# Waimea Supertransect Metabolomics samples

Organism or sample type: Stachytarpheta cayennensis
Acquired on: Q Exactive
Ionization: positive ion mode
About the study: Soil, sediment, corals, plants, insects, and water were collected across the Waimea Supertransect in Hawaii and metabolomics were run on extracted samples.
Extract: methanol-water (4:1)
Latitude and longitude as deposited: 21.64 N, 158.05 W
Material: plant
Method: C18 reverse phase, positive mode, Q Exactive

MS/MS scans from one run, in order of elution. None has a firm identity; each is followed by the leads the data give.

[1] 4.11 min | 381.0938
175.039 8 C10H7O3+
189.054 8
205.101 12 C16H13+
219.081 9 C16H11O+
231.061 13
231.081 8 C17H11O+
233.096 16 C17H13O+
235.111 9 C17H15O+
237.091 10 C16H13O2+
247.081 12
249.090 14
259.076 14 C18H11O2+
261.055 10 C17H9O3+
261.090 14
265.086 19 C17H13O3+
275.070 38
277.086 12 C18H13O3+
279.067 9 C17H11O4+
289.050 11
289.087 14 C19H13O3+
293.082 39 C18H13O4+
293.117 10
303.065 100 C19H11O4+
305.082 9 C19H13O4+
307.097 9 C19H15O4+
307.132 8
317.082 11
321.076 47 C19H13O5+
321.113 19
331.060 20
335.092 16
335.127 22
349.071 27
349.109 24
363.084 14 C19H16NaO6+
381.095 17 C19H18NaO7+ precursor
Annotation: Likely formula C19H18O7 ([M+Na]+, ion C19H18NaO7+). This ion alone may not settle the call.

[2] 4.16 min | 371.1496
93.070 24 C7H9+
121.065 56 C8H9O+
133.065 17 C9H9O+
149.060 86 C9H9O2+
161.060 23 C10H9O2+
189.055 41 C11H9O3+
191.070 40 C11H11O3+
205.101 19 C16H13+
223.111 35 C16H15O+
233.096 51 C17H13O+
237.091 25
251.071 16 C16H11O3+
251.106 40 C17H15O2+
253.086 24 C16H13O3+
261.091 51 C18H13O2+
263.070 22
265.086 38 C17H13O3+
265.123 56 C18H17O2+
279.066 19
279.102 100 C18H15O3+
281.081 32 C17H13O4+
289.086 42 C19H13O3+
293.081 33 C18H13O4+
293.117 99 C19H17O3+
295.096 26 C18H15O4+
307.096 30 C19H15O4+
309.076 34 C18H13O5+
311.128 36 C19H19O4+
321.112 37 C20H17O4+
323.091 39 C19H15O5+
325.106 19
325.144 19 C20H21O4+
339.122 26 C20H19O5+
341.102 78 C19H17O6+
353.101 19
353.139 27 C21H21O5+
Annotation: Best ion formula, uncertain: C21H23O6+.

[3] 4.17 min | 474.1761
132.912 5
147.044 8 C9H7O2+
175.039 24 C10H7O3+
191.069 9
193.050 26 C10H9O4+
205.050 20 C11H9O4+
207.066 70 C11H11O4+
218.081 24 C12H12NO3+
223.060 19 C11H11O5+
234.053 6
234.113 7 C13H16NO3+
235.082 8 C9H15O7+
236.092 37 C12H14NO4+
275.068 8
283.067 7
283.097 21 C17H15O4+
293.079 8
297.111 11
307.096 14 C19H15O4+
320.129 10 C20H18NO3+
321.076 10
325.107 32 C19H17O5+
329.351 6
335.091 100
348.122 11 C21H18NO4+
349.071 7
353.104 6 C20H17O6+
364.120 8 C21H18NO5+
366.135 7 C21H20NO5+
392.113 21 C22H18NO6+
410.126 12 C22H20NO7+
424.142 11
442.146 17
474.172 11 C24H28NO9+ precursor
Annotation: Best ion formula, uncertain: C24H28NO9+. This scan alone may not settle the call.

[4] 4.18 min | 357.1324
137.060 66 C8H9O2+
161.060 25 C10H9O2+
165.055 41 C9H9O3+
177.055 14 C10H9O3+
203.071 9 C12H11O3+
215.070 11 C13H11O3+
219.081 20 C16H11O+
237.091 14 C16H13O2+
246.067 10
247.075 28 C17H11O2+
249.091 15 C17H13O2+
251.108 10 C17H15O2+
257.059 12
261.091 43 C18H13O2+
263.072 10 C17H11O3+
264.078 11 C17H12O3+•
265.086 14 C17H13O3+
267.102 9 C17H15O3+
274.062 12
275.070 18
277.086 24 C18H13O3+
279.067 9 C17H11O4+
279.102 30 C18H15O3+
289.086 63 C19H13O3+
290.094 10
293.081 11 C18H13O4+
295.098 9 C18H15O4+
297.076 9 C17H13O5+
297.113 10 C18H17O4+
306.089 17 C19H14O4+•
307.096 100
309.113 15 C19H17O4+
321.112 63 C20H17O4+
325.108 14 C19H17O5+
327.121 19
339.123 33 C20H19O5+
Annotation: The ion is C20H21O6+.

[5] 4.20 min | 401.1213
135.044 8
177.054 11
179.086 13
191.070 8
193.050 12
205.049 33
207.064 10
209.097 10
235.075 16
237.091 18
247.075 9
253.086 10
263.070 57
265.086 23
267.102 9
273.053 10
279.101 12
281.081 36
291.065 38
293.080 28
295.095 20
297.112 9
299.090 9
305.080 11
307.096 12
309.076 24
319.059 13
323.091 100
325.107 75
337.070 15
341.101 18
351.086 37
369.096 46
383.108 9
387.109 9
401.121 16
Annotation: Likely calcium adduct ion: CaC15H25N2O8+.

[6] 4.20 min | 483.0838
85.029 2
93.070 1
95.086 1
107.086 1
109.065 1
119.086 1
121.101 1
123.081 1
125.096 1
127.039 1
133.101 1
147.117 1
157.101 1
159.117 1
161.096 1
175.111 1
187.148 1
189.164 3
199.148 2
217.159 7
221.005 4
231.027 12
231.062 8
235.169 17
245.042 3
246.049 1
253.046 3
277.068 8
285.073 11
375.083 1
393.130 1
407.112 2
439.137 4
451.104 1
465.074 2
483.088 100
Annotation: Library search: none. Formula: undetermined. Neutral losses: H2O to 465.074. Low-mass fragments fit 159.117 C12H15+, 157.101 C12H13+, 133.101 C10H13+, 127.039 C6H7O3+, 125.096 C8H13O+, 123.081 C8H11O+, 121.101 C9H13+, 119.086 C9H11+, 109.065 C7H9O+, 107.086 C8H11+, 95.086 C7H11+, 85.029 C4H5O2+.

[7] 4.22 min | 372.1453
79.055 4 C6H7+
91.055 1 C7H7+
93.070 1 C7H9+
95.049 1
103.055 22 C8H7+
104.062 1
105.070 1 C8H9+
107.049 11 C7H7O+
120.081 2 C8H10N+
121.065 2 C8H9O+
130.065 1
131.049 19 C9H7O+
147.044 1
149.059 2 C9H9O2+
150.064 1
174.055 1
175.039 1
191.057 3 C10H9NO3+•
192.065 2
206.081 3 C11H12NO3+
207.065 3 C11H11O4+
224.092 24 C11H14NO4+
252.106 1
266.090 2
266.120 1
268.132 1
279.099 1
280.104 4
281.112 1
294.116 2
298.109 1 C17H16NO4+
310.144 4 C19H20NO3+
312.125 1
340.120 6
354.137 4
372.144 100 C20H22NO6+ precursor
Annotation: Best ion formula, uncertain: C20H22NO6+.

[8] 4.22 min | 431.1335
147.044 27 C9H7O2+
159.044 12 C10H7O2+
165.055 14 C9H9O3+
175.039 50 C10H7O3+
177.055 21 C10H9O3+
189.055 15 C11H9O3+
191.034 13 C10H7O4+
191.070 35 C11H11O3+
193.050 54 C10H9O4+
205.049 16 C11H9O4+
207.065 100 C11H11O4+
223.059 26
247.076 22 C17H11O2+
249.091 16 C17H13O2+
265.085 18
275.070 49
277.086 19 C18H13O3+
279.102 10 C18H15O3+
293.081 26 C18H13O4+
303.064 52
305.080 12 C19H13O4+
307.095 28
311.091 11 C18H15O5+
321.075 40 C19H13O5+
331.060 49 C20H11O5+
335.091 49 C20H15O5+
339.086 15 C19H15O6+
349.070 25
353.102 21 C20H17O6+
363.086 60 C21H15O6+
367.080 17
381.095 33
395.112 12 C22H19O7+
399.105 28
413.122 18
431.129 33
Annotation: Best ion formula, uncertain: C22H23O9+.

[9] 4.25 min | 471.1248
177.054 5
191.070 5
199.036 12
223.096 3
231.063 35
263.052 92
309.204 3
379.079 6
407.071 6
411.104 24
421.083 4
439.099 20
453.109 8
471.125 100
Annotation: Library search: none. Formula: undetermined. Neutral losses: CH4O to 439.099, C2H4O2 to 411.104.

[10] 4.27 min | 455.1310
197.021 19 C10H6NaO3+
198.029 37 C10H7NaO3+•
199.036 23 C10H8NaO3+
202.060 12 C10H11NaO3+•
229.047 100 C11H10NaO4+
230.055 13 C11H11NaO4+•
231.063 26 C11H12NaO4+
247.057 8
248.064 7
276.076 4
282.050 4
345.073 5
361.104 4
365.136 4 C20H22NaO5+
373.068 24
377.099 26 C20H18NaO6+
381.131 5 C20H22NaO6+
405.094 76
409.126 71 C21H22NaO7+
419.110 6
423.105 18 C21H20NaO8+
437.120 82 C22H22NaO8+
455.131 65 C22H24NaO9+ precursor
Annotation: Best ion formula, uncertain: C22H24NaO9+.

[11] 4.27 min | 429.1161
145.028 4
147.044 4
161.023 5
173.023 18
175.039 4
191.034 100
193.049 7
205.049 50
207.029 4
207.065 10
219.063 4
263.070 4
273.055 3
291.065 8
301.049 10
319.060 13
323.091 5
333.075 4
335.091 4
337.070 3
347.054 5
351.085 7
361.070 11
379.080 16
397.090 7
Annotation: Likely metal adduct ion.

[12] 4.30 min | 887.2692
197.021 14 C10H6NaO3+
198.029 13 C10H7NaO3+•
199.036 10 C10H8NaO3+
202.060 5
229.047 82 C11H10NaO4+
230.054 4
231.062 22 C11H12NaO4+
247.057 4
373.068 14 C20H14NaO6+
377.100 10 C20H18NaO6+
405.094 35 C21H18NaO7+
409.126 28 C21H22NaO7+
419.110 3
423.105 9 C21H20NaO8+
437.120 100 C22H22NaO8+
453.115 3
455.131 88 C22H24NaO9+
Annotation: Best ion formula, uncertain: C44H48NaO18+.

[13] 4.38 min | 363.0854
191.085 3
219.080 4 C16H11O+
247.075 12 C17H11O2+
275.070 29 C18H11O3+
303.065 100 C19H11O4+
331.057 17
335.091 3
363.086 55 C21H15O6+ precursor
Annotation: Best ion formula, uncertain: C21H15O6+.

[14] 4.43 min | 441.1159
119.049 6 C8H7O+
135.080 12 C9H11O+
147.044 32 C9H7O2+
148.052 5
149.059 4
163.075 3
165.055 13 C9H9O3+
175.039 62 C10H7O3+
179.070 19 C10H11O3+
191.070 4
193.049 54 C10H9O4+
203.034 46 C11H7O4+
205.049 3
207.065 72 C11H11O4+
217.047 6 C10H10NaO4+
221.043 4
233.060 4
235.060 100 C12H11O5+
261.054 6 C15H10NaO3+
289.049 9
317.044 11
321.075 4
331.058 3
345.039 7
349.070 8 C18H14NaO6+
377.065 18
395.073 3
409.092 16 C20H18NaO8+
441.111 10
Annotation: Best ion formula, uncertain: C21H22NaO9+. This ion alone may not settle the call.

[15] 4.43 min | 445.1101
133.028 9 C8H5O2+
147.044 15 C9H7O2+
151.039 4
161.023 54 C9H5O3+
165.055 17 C9H9O3+
173.024 6
175.039 38 C10H7O3+
177.055 4
179.034 6 C9H7O4+
189.018 15
191.034 6 C10H7O4+
191.070 6 C11H11O3+
193.049 100 C10H9O4+
195.065 4 C10H11O4+
205.049 36 C11H9O4+
207.029 4 C10H7O5+
207.065 86 C11H11O4+
209.044 8 C10H9O5+
221.044 40 C11H9O5+
223.059 13
235.058 5
261.054 4
279.065 4 C17H11O4+
289.050 5
293.080 4
307.060 5 C18H11O5+
307.097 4
317.044 8
321.076 7 C19H13O5+
335.054 5
335.091 4
349.071 8 C20H13O6+
367.080 20
377.065 10
395.072 13
409.091 12
Annotation: Best ion formula, uncertain: C22H21O10+.

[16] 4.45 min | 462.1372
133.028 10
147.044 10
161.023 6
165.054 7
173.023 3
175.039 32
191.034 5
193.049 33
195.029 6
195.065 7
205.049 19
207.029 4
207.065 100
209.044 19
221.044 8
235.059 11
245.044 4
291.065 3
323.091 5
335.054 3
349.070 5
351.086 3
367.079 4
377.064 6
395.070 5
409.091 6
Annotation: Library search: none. Formula: undetermined.
